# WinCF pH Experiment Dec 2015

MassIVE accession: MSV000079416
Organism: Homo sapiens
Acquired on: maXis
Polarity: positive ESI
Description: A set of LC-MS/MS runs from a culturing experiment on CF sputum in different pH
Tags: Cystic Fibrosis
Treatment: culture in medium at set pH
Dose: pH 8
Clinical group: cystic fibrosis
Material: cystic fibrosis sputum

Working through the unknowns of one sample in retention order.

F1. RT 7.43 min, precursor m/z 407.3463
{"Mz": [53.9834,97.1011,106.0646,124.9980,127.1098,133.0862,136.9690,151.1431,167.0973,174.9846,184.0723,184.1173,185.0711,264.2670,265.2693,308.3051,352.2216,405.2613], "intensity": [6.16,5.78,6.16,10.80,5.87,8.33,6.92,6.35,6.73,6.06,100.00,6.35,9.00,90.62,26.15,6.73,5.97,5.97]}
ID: By mass alone: 133.0862 C6H13O3+, 106.0646 C7H8N+, 97.1011 C7H13+.

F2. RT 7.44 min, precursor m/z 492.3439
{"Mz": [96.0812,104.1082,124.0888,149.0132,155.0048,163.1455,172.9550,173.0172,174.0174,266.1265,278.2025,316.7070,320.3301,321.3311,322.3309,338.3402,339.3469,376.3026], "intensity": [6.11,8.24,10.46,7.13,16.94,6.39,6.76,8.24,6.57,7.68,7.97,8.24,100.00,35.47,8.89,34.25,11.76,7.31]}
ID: Best ion formula, uncertain: C25H51NO6P+. Likely class: Glycerophospholipids. (p = 0.58)

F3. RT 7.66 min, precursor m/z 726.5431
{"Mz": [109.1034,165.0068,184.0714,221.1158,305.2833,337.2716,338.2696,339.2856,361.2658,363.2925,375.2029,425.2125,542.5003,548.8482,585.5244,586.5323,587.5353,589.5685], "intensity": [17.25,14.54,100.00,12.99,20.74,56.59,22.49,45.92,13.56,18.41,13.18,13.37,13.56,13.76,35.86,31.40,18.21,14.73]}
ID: Precursor loses C2H8NO4P to 585.5244. Best ion formula, uncertain: C41H77NO7P+. A better scan would help confirm this. (p = 0.69)

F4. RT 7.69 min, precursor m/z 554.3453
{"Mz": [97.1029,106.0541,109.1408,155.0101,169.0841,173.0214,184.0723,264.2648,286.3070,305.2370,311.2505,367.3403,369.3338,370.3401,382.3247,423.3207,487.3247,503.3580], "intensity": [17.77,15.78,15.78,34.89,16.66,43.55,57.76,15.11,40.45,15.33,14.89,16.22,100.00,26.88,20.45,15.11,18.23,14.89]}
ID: Best ion formula, uncertain: C26H53NO9P+. A better scan would help confirm this.

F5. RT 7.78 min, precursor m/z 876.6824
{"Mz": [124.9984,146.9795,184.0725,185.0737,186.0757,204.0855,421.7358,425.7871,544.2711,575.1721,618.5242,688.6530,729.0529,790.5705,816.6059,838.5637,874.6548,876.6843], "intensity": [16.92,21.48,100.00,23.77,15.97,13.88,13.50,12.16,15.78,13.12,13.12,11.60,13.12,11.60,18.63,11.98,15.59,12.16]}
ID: Unknown.

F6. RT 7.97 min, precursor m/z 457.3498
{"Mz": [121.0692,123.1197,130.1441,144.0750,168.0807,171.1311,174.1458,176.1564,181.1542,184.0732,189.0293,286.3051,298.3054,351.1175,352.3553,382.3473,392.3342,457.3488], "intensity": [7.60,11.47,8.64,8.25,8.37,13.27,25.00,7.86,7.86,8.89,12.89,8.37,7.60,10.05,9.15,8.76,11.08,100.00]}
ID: No confident match or formula.

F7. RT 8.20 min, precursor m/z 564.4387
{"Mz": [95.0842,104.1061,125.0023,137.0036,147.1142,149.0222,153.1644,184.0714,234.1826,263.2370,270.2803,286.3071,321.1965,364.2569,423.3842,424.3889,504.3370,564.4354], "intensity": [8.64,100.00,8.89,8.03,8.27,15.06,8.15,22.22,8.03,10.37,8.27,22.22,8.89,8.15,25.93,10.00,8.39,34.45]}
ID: Best ion formula, uncertain: C30H63NO6P+. A better scan would help confirm this. (p = 0.80)

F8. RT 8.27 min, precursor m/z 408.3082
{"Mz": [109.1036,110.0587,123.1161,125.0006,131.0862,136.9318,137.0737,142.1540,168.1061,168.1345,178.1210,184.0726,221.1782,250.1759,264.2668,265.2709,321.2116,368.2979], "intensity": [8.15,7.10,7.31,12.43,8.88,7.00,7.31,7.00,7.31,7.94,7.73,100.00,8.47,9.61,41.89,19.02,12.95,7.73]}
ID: By mass alone: 131.0862 C10H11+, 123.1161 C9H15+.

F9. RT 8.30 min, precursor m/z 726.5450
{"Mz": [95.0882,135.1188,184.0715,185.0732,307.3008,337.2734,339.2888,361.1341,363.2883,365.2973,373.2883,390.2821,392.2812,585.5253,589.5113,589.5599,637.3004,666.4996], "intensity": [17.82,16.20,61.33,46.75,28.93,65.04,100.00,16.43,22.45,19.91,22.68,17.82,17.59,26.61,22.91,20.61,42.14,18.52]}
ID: Precursor loses C2H8NO4P to 585.5253.

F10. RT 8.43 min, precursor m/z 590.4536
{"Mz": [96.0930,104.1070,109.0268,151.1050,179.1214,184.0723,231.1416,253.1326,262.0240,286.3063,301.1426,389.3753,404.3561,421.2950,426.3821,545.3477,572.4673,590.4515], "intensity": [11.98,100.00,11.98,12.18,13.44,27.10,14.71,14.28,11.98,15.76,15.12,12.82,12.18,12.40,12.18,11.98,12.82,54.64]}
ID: By mass alone: 104.1070 C5H14NO+.

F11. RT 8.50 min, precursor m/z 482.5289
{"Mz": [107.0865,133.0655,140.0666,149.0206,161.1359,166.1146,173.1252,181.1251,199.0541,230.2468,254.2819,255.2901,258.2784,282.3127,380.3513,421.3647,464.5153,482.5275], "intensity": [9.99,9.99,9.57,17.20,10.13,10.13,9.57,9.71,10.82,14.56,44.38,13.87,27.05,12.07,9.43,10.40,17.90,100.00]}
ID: Formula candidates: C32H68NO+ (42% of fragment height). The first would be C32H67NO as [M+H]+.

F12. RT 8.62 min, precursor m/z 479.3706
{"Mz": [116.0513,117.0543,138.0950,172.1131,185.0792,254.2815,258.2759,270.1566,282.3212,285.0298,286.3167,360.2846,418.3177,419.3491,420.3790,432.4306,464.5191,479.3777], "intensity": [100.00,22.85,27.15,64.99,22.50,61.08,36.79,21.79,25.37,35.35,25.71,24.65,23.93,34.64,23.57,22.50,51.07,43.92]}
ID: Precursor loses C2H4O2 to 419.3491.

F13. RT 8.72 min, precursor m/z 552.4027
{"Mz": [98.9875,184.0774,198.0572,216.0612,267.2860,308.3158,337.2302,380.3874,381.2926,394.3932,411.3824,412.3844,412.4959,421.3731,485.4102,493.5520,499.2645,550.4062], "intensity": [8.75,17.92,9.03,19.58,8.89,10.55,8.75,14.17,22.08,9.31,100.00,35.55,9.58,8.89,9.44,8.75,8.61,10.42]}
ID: Best ion formula, uncertain: C28H59NO7P+. A better scan would help confirm this. (p = 0.79)

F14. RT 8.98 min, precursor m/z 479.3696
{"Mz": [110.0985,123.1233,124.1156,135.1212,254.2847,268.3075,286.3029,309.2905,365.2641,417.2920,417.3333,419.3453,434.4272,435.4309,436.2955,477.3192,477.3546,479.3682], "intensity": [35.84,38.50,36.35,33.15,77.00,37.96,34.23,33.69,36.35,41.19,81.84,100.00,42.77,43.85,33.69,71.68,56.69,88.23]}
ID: Best ion formula, uncertain: C29H51O5+. The call may need more than this one scan. Much of the strong signal is not assigned to this ion.

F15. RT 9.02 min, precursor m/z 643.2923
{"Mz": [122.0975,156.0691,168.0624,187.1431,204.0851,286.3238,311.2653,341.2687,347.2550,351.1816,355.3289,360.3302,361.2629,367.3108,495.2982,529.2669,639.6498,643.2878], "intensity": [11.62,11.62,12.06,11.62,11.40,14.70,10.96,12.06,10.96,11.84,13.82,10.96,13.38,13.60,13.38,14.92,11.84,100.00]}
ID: Best ion formula, uncertain: C33H50NaO7P2+. This ion alone may not settle the call.

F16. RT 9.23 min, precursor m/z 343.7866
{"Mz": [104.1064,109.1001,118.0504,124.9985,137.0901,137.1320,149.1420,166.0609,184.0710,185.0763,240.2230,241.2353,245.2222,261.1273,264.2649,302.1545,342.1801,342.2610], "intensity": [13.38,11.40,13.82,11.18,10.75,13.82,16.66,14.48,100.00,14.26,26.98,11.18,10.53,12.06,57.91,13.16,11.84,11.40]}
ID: By mass alone: 137.1320 C10H17+, 109.1001 C8H13+, 104.1064 C5H14NO+.

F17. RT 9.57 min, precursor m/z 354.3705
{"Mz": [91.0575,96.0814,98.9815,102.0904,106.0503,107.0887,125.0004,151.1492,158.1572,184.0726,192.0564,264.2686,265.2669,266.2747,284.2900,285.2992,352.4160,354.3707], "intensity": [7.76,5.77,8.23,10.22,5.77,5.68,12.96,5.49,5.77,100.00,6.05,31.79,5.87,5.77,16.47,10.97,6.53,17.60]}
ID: By mass alone: 106.0503 C3H8NO3+, 96.0814 C6H10N+.

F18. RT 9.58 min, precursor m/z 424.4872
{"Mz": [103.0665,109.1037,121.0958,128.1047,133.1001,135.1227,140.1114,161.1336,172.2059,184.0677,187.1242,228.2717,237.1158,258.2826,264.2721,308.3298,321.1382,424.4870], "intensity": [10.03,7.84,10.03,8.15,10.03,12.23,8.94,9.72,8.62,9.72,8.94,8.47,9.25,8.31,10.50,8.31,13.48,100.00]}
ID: Best ion formula, uncertain: C29H62N+. A better scan would help confirm this.

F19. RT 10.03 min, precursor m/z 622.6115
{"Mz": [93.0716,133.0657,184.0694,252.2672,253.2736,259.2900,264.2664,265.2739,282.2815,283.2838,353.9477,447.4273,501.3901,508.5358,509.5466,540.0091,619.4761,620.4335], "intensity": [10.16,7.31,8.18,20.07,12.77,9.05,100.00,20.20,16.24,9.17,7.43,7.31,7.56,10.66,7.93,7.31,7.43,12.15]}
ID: Probably Cer 40:1;O2, C40H79NO3, as [M+H]+. (p = 0.75)

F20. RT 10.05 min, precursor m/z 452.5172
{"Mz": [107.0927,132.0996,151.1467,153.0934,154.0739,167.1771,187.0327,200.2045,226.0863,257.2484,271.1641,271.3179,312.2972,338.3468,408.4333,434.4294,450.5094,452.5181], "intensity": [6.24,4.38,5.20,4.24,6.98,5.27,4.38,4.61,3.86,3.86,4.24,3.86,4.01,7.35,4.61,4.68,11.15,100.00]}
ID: Best ion formula, uncertain: C31H66N+.

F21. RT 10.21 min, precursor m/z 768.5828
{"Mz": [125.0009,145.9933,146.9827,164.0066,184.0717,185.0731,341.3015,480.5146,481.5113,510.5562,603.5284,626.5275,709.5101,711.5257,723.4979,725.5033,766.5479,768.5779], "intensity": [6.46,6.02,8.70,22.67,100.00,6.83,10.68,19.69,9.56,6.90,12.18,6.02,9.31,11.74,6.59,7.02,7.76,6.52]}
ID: Probably PC O-36:4, C44H82NO7P, as [M+H]+. (p = 0.75)

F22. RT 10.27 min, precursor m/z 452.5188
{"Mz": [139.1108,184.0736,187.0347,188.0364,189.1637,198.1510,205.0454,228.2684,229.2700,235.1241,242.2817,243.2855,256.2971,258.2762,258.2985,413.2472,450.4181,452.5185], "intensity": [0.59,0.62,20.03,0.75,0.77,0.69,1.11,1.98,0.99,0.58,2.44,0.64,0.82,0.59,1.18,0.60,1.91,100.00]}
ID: Best ion formula, uncertain: C31H66N+. A better scan would help confirm this.

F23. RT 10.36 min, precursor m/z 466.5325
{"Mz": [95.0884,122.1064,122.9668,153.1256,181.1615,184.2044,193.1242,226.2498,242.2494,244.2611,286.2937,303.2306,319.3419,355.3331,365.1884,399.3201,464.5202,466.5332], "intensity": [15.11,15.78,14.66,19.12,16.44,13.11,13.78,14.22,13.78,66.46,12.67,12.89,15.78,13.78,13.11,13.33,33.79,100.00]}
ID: Best ion formula, uncertain: C32H68N+. Much of the strong signal is not assigned to this ion.

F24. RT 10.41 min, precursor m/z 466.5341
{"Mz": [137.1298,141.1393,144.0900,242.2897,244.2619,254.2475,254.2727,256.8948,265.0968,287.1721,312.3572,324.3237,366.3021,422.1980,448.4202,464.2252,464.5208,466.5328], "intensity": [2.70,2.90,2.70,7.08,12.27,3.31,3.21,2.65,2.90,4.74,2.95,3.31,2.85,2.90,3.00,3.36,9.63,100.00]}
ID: Best ion formula, uncertain: C32H68N+. A better scan would help confirm this.

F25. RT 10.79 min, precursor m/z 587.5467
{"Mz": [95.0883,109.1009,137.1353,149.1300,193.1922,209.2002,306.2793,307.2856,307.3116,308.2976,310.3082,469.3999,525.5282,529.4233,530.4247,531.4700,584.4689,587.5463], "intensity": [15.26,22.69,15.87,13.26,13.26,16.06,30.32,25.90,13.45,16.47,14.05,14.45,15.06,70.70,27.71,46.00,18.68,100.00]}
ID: By mass alone: 109.1009 C8H13+.
